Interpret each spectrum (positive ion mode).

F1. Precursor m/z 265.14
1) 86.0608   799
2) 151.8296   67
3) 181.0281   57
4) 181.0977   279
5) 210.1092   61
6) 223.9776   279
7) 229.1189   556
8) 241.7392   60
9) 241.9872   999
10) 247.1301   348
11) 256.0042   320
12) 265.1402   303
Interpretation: Fragments with one fitting formula: 86.0608 C4H8NO+. tR 13.8 min.

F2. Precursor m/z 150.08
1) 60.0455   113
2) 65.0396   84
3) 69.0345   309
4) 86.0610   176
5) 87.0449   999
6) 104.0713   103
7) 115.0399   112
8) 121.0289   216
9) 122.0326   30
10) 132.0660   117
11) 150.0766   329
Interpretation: Not annotated. tR 13.8 min.

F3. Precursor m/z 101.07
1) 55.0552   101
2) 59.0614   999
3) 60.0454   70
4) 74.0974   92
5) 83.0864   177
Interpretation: Fragments with one fitting formula: 60.0454 C2H6NO+, 59.0614 C2H7N2+, 55.0552 C4H7+. tR 13.9 min.

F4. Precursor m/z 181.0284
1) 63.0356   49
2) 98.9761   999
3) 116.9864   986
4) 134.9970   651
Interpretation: Probably not a sample metabolite as such: calcium adduct ion, CaC9H10Na+. (p = 0.95). tR 13.9 min.

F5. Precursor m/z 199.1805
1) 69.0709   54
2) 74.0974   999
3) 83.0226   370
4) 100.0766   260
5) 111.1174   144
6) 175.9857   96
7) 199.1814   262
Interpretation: Fragments with one fitting formula: 111.1174 C8H15+, 100.0766 C5H10NO+, 74.0974 C4H12N+, 69.0709 C5H9+. tR 13.9 min.

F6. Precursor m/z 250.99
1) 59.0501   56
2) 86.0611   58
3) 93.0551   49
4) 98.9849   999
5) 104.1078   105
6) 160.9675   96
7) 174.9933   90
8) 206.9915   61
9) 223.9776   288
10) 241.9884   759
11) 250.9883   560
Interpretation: Reads as inorganic or metal-containing ion. (p = 0.80). tR 13.9 min.

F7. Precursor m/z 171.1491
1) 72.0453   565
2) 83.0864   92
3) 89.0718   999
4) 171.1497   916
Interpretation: Fragments with one fitting formula: 89.0718 C3H9N2O+, 83.0864 C6H11+, 72.0453 C3H6NO+. tR 13.9 min.

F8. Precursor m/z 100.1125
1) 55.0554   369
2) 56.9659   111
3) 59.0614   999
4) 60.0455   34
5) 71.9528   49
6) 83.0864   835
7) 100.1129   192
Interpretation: Fragments with one fitting formula: 83.0864 C6H11+, 55.0554 C4H7+. tR 13.9 min.

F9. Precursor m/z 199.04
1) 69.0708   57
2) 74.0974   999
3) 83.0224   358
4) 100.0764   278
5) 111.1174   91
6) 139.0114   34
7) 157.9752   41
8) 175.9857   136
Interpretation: Not annotated. tR 14.0 min.

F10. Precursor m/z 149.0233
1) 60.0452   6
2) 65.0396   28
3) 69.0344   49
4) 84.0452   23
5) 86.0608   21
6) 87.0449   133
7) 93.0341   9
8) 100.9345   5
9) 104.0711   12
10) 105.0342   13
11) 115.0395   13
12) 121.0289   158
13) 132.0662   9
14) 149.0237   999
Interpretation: Fragments with one fitting formula: 87.0449 C4H7O2+, 86.0608 C4H8NO+, 84.0452 C4H6NO+, 69.0344 C4H5O+, 65.0396 C5H5+. tR 14.0 min.

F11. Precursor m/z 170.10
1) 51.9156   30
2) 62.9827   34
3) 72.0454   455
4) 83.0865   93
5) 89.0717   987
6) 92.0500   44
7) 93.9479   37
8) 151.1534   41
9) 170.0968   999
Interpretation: Fragments with one fitting formula: 89.0717 C3H9N2O+, 83.0865 C6H11+. tR 14.0 min.

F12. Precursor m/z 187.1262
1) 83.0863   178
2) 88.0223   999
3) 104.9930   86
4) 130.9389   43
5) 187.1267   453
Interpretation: Fragments with one fitting formula: 83.0863 C6H11+. tR 14.0 min.

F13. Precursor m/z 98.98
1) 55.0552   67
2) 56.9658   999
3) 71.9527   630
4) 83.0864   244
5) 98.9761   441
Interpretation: Reads as inorganic or metal-containing ion. (p = 0.80). tR 14.0 min.

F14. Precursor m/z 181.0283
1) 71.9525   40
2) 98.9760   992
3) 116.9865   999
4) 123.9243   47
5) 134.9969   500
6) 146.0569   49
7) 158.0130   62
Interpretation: Probably not a sample metabolite as such: calcium adduct ion, CaC9H10Na+. (p = 0.95). tR 14.0 min.

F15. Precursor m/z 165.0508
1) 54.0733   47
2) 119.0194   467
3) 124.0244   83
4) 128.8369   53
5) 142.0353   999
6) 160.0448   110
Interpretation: Probably not a sample metabolite as such: magnesium adduct ion, MgC6H9N2O2+. (p = 0.94). tR 14.0 min.

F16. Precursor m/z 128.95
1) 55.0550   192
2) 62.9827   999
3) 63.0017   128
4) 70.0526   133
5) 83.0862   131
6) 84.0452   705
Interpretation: Unknown. tR 14.1 min.

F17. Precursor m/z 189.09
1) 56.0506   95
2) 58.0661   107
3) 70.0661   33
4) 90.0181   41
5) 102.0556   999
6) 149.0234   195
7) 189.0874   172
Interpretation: Fragments with one fitting formula: 58.0661 C3H8N+, 56.0506 C3H6N+. tR 14.1 min.

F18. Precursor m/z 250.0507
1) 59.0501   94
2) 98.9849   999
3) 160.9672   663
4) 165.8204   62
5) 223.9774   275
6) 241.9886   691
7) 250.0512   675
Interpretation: Reads as inorganic or metal-containing ion. (p = 0.80). tR 14.2 min.

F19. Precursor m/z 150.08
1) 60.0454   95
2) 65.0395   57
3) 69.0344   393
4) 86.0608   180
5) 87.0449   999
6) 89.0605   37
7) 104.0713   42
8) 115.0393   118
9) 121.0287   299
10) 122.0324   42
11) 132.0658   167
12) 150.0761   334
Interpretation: Unassigned. tR 14.2 min.

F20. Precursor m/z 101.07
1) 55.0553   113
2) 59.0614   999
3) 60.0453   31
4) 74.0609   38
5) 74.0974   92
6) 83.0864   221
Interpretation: Fragments with one fitting formula: 59.0614 C2H7N2+. tR 14.2 min.

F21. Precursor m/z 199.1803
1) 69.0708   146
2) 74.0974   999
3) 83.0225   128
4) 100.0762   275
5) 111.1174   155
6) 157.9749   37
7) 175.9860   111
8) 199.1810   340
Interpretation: Fragments with one fitting formula: 111.1174 C8H15+, 74.0974 C4H12N+, 69.0708 C5H9+. tR 14.3 min.

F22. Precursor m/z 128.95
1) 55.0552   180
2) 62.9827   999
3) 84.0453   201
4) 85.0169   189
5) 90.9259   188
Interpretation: Unassigned. tR 14.3 min.

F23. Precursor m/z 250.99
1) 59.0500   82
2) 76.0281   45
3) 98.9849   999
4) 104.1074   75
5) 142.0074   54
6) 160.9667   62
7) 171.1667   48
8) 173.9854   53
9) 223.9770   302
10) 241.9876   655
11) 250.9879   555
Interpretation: Reads as inorganic or metal-containing ion. (p = 0.80). tR 14.3 min.

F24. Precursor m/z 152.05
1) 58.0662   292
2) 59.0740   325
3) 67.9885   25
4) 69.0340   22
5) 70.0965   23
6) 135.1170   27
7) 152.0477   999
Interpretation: Fragments with one fitting formula: 58.0662 C3H8N+. tR 14.3 min.

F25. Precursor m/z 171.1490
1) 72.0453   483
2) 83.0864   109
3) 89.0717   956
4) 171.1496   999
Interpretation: Fragments with one fitting formula: 89.0717 C3H9N2O+, 83.0864 C6H11+, 72.0453 C3H6NO+. tR 14.3 min.

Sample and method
Species: Sphingomonas_sp
Mass spectrometer: Q Exactive
Preparation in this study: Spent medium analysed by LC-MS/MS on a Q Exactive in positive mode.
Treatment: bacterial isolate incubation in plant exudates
Material: spent medium
Strain: URHD0057
Method: Q Exactive, positive mode, LC-MS/MS
Data set: Avena isolates exudates uptake
Tags: Avena, isolates, exudates, uptake
